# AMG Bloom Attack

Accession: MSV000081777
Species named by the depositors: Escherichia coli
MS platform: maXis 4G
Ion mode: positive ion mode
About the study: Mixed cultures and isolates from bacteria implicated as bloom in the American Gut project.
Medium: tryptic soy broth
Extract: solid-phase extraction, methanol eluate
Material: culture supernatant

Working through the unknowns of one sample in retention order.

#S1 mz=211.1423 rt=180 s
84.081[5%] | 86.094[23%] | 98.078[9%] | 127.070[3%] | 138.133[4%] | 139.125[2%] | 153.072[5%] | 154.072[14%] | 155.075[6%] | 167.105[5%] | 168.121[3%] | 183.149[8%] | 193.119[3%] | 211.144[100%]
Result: Ion formula C11H19N2O2+; adduct and structure open. This scan alone may not settle the call.

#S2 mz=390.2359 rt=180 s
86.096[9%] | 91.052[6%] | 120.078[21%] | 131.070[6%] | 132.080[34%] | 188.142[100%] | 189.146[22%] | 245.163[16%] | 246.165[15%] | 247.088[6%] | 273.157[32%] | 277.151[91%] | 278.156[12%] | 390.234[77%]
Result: Best ion formula, uncertain: C21H32N3O4+.
Fragment ions: m/z 390.234 C21H32N3O4+ (precursor); m/z 277.151 C15H21N2O3+ (loss of C6H11NO); m/z 273.157 C16H21N2O2+ (loss of C5H11NO2); m/z 245.163 C15H21N2O+ (loss of C6H11NO3); m/z 188.142 C13H18N+; m/z 132.080 C9H10N+; m/z 131.070 C6H11O3+; m/z 91.052 C7H7+; m/z 86.096 C5H12N+

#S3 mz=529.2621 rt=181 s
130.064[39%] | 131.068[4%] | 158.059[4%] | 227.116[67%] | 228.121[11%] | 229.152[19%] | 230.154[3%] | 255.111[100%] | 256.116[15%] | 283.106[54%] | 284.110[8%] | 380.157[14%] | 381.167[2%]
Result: Best ion formula, uncertain: C27H37N4O7+. This ion alone may not settle the call.
Fragment ions: m/z 229.152 C11H21N2O3+; m/z 130.064 C9H8N+

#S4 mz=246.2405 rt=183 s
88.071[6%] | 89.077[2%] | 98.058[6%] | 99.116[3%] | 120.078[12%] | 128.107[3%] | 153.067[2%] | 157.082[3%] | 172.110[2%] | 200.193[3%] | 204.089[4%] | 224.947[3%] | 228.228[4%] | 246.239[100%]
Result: Ion formula C14H32NO2+; adduct and structure open. This scan alone may not settle the call.

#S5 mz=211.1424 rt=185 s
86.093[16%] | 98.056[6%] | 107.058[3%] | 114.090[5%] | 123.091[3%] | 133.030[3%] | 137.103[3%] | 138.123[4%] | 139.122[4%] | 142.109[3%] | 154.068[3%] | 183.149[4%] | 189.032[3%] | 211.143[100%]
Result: Ion formula C11H19N2O2+; adduct and structure open. This scan alone may not settle the call.

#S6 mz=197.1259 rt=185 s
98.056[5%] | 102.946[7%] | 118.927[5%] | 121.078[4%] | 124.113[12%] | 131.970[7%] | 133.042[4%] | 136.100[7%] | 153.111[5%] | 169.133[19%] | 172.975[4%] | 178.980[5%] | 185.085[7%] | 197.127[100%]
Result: Not annotated.

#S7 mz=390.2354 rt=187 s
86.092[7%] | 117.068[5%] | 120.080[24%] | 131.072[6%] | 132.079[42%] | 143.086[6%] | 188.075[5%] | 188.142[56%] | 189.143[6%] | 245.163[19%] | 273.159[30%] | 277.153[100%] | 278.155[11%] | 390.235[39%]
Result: Best ion formula, uncertain: C21H32N3O4+.
Fragment ions: m/z 390.235 C21H32N3O4+ (precursor); m/z 277.153 C15H21N2O3+ (loss of C6H11NO); m/z 273.159 C16H21N2O2+ (loss of C5H11NO2); m/z 245.163 C15H21N2O+ (loss of C6H11NO3); m/z 188.142 C13H18N+; m/z 143.086 C11H11+; m/z 132.079 C9H10N+; m/z 120.080 C8H10N+; m/z 117.068 C9H9+

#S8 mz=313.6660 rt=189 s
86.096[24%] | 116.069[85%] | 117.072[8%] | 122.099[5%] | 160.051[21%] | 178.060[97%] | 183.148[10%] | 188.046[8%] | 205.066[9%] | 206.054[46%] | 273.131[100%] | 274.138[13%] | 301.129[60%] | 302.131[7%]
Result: Low-mass fragments fit 86.096 C5H12N+.

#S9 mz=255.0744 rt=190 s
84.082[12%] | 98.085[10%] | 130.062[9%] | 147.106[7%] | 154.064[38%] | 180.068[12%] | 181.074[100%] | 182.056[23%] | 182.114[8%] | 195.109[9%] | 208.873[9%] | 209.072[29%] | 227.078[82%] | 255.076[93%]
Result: Ion C14H11N2O3+, likely [M+H]+ of C14H10N2O3; structure open. This scan alone may not settle the call.
Fragment ions: m/z 255.076 C14H11N2O3+ (precursor); m/z 209.072 C13H9N2O+ (loss of CH2O2); m/z 181.074 C12H9N2+ (loss of C2H2O3); m/z 154.064 C11H8N+ (loss of C3H3NO3)

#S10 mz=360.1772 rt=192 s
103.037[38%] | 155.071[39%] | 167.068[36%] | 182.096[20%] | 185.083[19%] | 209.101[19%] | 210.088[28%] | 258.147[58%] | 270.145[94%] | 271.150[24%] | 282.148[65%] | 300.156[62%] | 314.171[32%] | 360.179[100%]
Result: Best ion formula, uncertain: C20H26NO5+. This scan alone may not settle the call.
Fragment ions: m/z 360.179 C20H26NO5+ (precursor); m/z 314.171 C19H24NO3+ (loss of CH2O2); m/z 300.156 C18H22NO3+ (loss of C2H4O2); m/z 282.148 C18H20NO2+ (loss of C2H6O3); m/z 258.147 C16H20NO2+ (loss of C4H6O3); m/z 182.096 C13H12N+ (loss of C7H14O5); m/z 155.071 C8H11O3+

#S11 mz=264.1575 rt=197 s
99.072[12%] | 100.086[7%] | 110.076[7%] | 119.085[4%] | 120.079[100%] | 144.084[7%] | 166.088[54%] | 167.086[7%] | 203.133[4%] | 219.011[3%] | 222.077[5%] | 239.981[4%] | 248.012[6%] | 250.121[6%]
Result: Ion C15H22NO3+, likely [M+H]+ of C15H21NO3; structure open. Class: Carboxylic acids and derivatives. This scan alone may not settle the call.
Chance of each structure for C15H21NO3 [M+H]+: Phe-C6:0, CCCCCC(=O)NC(Cc1ccccc1)C(=O)O 0.48; 2-(4-methylpentanoylamino)-3-phenylpropanoic acid, CC(C)CCC(=O)NC(Cc1ccccc1)C(=O)O 0.15; something else 0.37
Fragment ions: m/z 167.086 C13H11+ (loss of C2H11NO3); m/z 120.079 C8H10N+ (loss of C7H12O3)

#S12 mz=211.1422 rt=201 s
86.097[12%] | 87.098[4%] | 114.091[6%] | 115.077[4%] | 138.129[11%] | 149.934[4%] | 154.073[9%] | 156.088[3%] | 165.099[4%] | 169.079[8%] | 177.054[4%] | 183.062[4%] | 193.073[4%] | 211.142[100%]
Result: [M+H]+ of C11H18N2O2; a weak lead is Cyclo(proline-leucine), CC(C)CC1NC(=O)C2CCCN2C1=O or something close to it.
Chance of each structure for C11H18N2O2 [M+H]+: Cyclo(proline-leucine), CC(C)CC1NC(=O)C2CCCN2C1=O 0.43; something else 0.57
Fragment ions: m/z 211.142 C11H19N2O2+ (precursor); m/z 138.129 C9H16N+ (loss of C2H3NO2); m/z 114.091 C6H12NO+ (loss of C5H7NO); m/z 86.097 C5H12N+ (loss of C6H7NO2)

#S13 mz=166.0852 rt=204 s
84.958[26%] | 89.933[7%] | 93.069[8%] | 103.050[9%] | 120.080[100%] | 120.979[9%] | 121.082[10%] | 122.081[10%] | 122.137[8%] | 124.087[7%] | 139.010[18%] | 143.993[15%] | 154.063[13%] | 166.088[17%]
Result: Ion C9H12NO2+, likely [M+H]+ of C9H11NO2; structure open.
Fragment ions: m/z 120.080 C8H10N+ (loss of CH2O2); m/z 93.069 C7H9+ (loss of C2H3NO2)

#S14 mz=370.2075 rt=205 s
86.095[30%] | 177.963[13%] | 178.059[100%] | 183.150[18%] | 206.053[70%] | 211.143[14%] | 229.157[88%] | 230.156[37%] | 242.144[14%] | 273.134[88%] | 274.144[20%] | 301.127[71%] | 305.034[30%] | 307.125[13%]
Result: Low-mass fragments fit 86.095 C5H12N+.

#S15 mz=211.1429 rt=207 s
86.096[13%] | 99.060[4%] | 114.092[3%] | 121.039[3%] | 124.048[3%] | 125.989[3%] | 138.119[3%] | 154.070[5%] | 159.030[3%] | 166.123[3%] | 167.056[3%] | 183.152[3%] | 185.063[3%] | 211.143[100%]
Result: Ion formula C11H19N2O2+; adduct and structure open. This scan alone may not settle the call.

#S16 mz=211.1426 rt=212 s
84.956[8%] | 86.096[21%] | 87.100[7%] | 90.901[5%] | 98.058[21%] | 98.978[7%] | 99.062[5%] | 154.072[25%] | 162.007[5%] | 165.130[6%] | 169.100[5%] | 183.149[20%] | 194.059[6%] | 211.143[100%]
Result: [M+H]+ of C11H18N2O2; a weak lead is Cyclo(proline-leucine), CC(C)CC1NC(=O)C2CCCN2C1=O or something close to it. Class: Carboxylic acids and derivatives. This scan alone may not settle the call.
Chance of each structure for C11H18N2O2 [M+H]+: Cyclo(proline-leucine), CC(C)CC1NC(=O)C2CCCN2C1=O 0.31; CCCCC1NC(=O)C2CCCN2C1=O 0.10; something else 0.59
Fragment ions: m/z 211.143 C11H19N2O2+ (precursor); m/z 183.149 C10H19N2O+ (loss of CO); m/z 98.058 C5H8NO+ (loss of C6H11NO); m/z 86.096 C5H12N+ (loss of C6H7NO2)

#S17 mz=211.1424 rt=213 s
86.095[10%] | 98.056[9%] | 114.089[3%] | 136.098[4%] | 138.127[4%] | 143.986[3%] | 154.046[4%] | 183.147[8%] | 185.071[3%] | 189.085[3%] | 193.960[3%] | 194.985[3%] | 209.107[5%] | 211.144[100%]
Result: [M+H]+ of C11H18N2O2; a weak lead is Cyclo(proline-leucine), CC(C)CC1NC(=O)C2CCCN2C1=O or something close to it.

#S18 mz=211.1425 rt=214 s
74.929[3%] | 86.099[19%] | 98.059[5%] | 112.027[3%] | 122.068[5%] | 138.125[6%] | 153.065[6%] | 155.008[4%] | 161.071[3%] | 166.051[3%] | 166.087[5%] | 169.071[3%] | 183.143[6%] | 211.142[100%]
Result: Ion formula C11H19N2O2+; adduct and structure open. This scan alone may not settle the call.

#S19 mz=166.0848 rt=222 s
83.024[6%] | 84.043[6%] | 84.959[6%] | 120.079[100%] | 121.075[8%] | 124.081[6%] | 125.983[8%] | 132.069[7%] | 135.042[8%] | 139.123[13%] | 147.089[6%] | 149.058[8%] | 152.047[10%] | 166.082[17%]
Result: Ion C9H12NO2+, likely [M+H]+ of C9H11NO2; structure open. This scan alone may not settle the call.
Chance of each structure for C9H11NO2 [M+H]+: Phenylalanine, NC(Cc1ccccc1)C(=O)O 0.25; something else 0.75
Fragment ions: m/z 149.058 C9H9O2+ (loss of NH3); m/z 135.042 C8H7O2+ (loss of CH5N); m/z 120.079 C8H10N+ (loss of CH2O2); m/z 84.043 C4H6NO+ (loss of C5H6O)

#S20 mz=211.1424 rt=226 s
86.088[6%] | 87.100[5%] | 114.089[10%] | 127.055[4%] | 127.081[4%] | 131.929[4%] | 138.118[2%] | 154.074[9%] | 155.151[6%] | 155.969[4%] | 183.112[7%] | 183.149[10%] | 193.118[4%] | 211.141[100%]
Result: Best ion formula, uncertain: C11H19N2O2+.

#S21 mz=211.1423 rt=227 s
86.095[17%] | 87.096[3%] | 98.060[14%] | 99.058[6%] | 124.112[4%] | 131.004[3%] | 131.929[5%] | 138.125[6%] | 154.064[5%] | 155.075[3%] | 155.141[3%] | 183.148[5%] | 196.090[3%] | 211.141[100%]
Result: Precursor loses CO to 183.148. Low-mass fragments fit 124.112 C8H14N+, 86.095 C5H12N+.

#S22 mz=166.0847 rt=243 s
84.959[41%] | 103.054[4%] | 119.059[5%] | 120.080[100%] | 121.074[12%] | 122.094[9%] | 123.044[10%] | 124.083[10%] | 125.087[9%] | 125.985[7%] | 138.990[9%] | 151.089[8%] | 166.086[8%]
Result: Best ion formula, uncertain: C9H12NO2+.
Chance of each structure for C9H11NO2 [M+H]+: Phenylalanine, NC(Cc1ccccc1)C(=O)O 0.16; something else 0.84
Fragment ions: m/z 166.086 C9H12NO2+ (precursor); m/z 123.044 C7H7O2+ (loss of C2H5N); m/z 122.094 C8H12N+ (loss of CO2); m/z 120.080 C8H10N+ (loss of CH2O2); m/z 103.054 C8H7+ (loss of CH5NO2)

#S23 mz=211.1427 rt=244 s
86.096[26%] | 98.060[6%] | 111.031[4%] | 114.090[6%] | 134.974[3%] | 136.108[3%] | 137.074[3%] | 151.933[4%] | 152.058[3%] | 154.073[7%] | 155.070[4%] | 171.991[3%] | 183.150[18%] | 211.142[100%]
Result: Best ion formula, uncertain: C11H19N2O2+. Class: Carboxylic acids and derivatives.
Chance of each structure for C11H18N2O2 [M+H]+: Cyclo(proline-leucine), CC(C)CC1NC(=O)C2CCCN2C1=O 0.27; something else 0.73
Fragment ions: m/z 211.142 C11H19N2O2+ (precursor); m/z 183.150 C10H19N2O+ (loss of CO); m/z 114.090 C6H12NO+ (loss of C5H7NO); m/z 98.060 C5H8NO+ (loss of C6H11NO); m/z 86.096 C5H12N+ (loss of C6H7NO2)

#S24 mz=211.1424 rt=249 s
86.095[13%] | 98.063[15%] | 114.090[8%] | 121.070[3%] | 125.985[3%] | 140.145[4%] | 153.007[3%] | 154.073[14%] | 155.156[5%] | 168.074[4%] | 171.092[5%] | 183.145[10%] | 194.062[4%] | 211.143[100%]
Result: Best ion formula, uncertain: C11H19N2O2+.

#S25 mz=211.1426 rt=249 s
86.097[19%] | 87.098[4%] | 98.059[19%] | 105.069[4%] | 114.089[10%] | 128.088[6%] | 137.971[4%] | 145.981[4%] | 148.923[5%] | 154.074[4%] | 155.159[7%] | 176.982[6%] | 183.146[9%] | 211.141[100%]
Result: Precursor loses CO to 183.146. Low-mass fragments fit 86.097 C5H12N+.

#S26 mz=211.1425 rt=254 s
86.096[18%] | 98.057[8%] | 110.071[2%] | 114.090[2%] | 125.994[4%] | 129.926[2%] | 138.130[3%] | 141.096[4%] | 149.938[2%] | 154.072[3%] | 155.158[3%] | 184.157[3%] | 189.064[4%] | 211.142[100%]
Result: Ion formula C11H19N2O2+; adduct and structure open. This scan alone may not settle the call.

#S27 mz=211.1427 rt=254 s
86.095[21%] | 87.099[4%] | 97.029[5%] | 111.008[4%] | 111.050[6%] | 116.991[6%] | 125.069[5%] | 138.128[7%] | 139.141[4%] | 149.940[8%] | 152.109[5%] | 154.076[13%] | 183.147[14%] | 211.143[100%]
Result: Ion formula C11H19N2O2+; adduct and structure open. This scan alone may not settle the call.

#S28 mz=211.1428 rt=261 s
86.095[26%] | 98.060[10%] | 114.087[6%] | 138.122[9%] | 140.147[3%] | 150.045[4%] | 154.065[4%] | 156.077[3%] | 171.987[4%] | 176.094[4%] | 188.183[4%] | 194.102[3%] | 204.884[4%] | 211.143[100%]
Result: Ion C11H19N2O2+, likely [M+H]+ of C11H18N2O2; structure open.

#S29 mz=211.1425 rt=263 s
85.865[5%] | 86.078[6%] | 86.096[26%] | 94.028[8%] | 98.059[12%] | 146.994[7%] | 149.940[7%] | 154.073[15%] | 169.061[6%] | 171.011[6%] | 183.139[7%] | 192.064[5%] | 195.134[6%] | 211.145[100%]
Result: Ion formula C11H19N2O2+; adduct and structure open. This scan alone may not settle the call.
